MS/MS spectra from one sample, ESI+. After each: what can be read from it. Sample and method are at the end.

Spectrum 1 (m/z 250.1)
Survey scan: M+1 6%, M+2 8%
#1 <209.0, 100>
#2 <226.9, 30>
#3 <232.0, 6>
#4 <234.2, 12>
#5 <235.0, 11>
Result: Reads as inorganic or metal-containing ion. This scan alone may not settle the call. Estimated probability 0.78. Retention 12.1 min. CE 35.

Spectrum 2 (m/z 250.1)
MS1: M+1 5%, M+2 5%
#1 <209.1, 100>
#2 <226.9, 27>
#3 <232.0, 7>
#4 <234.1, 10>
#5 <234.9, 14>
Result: Reads as inorganic or metal-containing ion. This scan alone may not settle the call. Estimated probability 0.78. Retention 12.1 min. CE 35.

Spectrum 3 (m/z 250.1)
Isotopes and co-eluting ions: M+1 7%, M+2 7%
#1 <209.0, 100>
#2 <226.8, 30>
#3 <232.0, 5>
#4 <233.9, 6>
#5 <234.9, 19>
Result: Reads as inorganic or metal-containing ion. This scan alone may not settle the call. Estimated probability 0.78. Retention 11.7 min. CE 35.

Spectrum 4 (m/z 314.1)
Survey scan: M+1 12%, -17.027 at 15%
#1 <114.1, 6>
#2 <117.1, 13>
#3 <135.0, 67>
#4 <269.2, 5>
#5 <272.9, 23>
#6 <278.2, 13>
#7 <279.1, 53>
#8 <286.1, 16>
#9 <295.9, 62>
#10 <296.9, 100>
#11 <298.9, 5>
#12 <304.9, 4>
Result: Ion formula probably C11H24NO9+. The call may need more than this one scan. Retention 12.1 min. CE 35.

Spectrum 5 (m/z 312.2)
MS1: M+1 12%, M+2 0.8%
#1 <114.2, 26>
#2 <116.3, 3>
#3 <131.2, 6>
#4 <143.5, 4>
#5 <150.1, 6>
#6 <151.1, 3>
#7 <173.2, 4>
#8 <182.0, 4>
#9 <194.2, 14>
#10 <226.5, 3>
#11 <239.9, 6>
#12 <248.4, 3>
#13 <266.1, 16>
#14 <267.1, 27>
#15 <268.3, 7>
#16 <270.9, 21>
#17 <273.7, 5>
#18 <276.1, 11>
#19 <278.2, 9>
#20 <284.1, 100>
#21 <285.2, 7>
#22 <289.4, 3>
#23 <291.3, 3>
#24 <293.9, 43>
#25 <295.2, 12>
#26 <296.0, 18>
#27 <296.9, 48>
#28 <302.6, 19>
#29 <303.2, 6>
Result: Ion formula probably C12H26NO8+. The call may need more than this one scan. Retention 12.3 min. CE 35.

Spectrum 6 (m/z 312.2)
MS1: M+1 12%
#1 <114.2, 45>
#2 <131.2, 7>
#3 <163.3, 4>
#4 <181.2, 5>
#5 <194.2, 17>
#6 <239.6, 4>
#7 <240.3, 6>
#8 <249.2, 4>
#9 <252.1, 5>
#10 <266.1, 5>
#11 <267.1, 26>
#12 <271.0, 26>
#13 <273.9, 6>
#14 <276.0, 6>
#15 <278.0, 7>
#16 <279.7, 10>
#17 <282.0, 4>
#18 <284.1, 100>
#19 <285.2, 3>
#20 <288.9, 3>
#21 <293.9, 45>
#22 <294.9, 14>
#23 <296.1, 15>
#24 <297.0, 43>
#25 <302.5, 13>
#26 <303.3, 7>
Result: Ion formula probably C12H26NO8+. The call may need more than this one scan. Retention 12.2 min. CE 35.

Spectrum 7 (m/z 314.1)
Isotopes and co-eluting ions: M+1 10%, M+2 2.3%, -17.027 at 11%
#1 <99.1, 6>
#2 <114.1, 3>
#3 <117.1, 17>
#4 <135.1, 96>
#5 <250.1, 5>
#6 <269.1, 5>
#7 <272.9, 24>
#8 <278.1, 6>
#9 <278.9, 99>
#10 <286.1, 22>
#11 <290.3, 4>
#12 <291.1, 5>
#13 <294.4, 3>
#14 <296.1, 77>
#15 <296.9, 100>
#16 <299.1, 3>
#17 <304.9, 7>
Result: Ion formula probably C11H24NO9+. The call may need more than this one scan. Retention 12.1 min. CE 35.

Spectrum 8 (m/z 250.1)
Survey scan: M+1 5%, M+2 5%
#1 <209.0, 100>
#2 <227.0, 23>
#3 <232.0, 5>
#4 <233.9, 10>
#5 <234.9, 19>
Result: Reads as inorganic or metal-containing ion. This scan alone may not settle the call. Estimated probability 0.78. Retention 11.8 min. CE 35.

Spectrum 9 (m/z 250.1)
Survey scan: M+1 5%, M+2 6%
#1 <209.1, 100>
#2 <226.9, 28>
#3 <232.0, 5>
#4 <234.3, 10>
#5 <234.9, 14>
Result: Reads as inorganic or metal-containing ion. This scan alone may not settle the call. Estimated probability 0.78. Retention 11.9 min. CE 35.

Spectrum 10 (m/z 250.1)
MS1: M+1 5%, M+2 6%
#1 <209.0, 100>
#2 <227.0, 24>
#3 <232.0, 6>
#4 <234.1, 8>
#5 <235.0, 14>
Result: Reads as inorganic or metal-containing ion. This scan alone may not settle the call. Estimated probability 0.78. Retention 12.0 min. CE 35.

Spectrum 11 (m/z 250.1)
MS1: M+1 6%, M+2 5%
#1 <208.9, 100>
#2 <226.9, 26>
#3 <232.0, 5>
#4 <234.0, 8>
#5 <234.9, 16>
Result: Reads as inorganic or metal-containing ion. This scan alone may not settle the call. Estimated probability 0.78. Retention 11.9 min. CE 35.

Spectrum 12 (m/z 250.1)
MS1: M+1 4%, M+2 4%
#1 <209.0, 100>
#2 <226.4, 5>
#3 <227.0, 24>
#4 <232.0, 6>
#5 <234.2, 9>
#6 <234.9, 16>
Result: Reads as inorganic or metal-containing ion. This scan alone may not settle the call. Estimated probability 0.78. Retention 11.8 min. CE 35.

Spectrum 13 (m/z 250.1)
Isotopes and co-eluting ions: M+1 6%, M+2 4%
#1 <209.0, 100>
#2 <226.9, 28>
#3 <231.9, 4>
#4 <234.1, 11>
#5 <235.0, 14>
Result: Reads as inorganic or metal-containing ion. This scan alone may not settle the call. Estimated probability 0.78. Retention 11.8 min. CE 35.

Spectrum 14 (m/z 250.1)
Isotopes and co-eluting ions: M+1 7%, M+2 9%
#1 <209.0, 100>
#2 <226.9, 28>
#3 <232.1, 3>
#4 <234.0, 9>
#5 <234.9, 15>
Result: Reads as inorganic or metal-containing ion. This scan alone may not settle the call. Estimated probability 0.78. Retention 12.2 min. CE 35.

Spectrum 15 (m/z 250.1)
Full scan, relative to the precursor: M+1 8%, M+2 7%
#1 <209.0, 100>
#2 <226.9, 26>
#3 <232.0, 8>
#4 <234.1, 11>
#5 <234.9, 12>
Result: Reads as inorganic or metal-containing ion. This scan alone may not settle the call. Estimated probability 0.78. Retention 12.0 min. CE 35.

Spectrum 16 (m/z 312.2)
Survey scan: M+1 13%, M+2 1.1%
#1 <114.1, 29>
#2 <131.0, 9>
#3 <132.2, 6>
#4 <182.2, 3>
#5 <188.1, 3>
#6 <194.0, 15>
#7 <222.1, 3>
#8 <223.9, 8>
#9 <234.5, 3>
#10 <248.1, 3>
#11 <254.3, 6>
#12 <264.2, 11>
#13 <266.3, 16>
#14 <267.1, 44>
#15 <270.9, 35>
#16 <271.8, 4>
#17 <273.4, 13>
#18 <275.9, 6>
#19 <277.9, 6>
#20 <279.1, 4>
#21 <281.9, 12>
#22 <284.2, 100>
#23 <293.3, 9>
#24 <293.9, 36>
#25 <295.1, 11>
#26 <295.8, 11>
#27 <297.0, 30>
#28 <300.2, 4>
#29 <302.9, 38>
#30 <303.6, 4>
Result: Ion formula probably C12H26NO8+. The call may need more than this one scan. Retention 12.1 min. CE 35.

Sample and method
Listed for the study as a whole: Physcomitrium patens, blank sample
Mass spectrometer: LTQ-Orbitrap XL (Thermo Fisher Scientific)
Sample: strain: Gransden; organism: Physcomitrium patens; tissue: gametophore; treatment: 15N treatment
Study: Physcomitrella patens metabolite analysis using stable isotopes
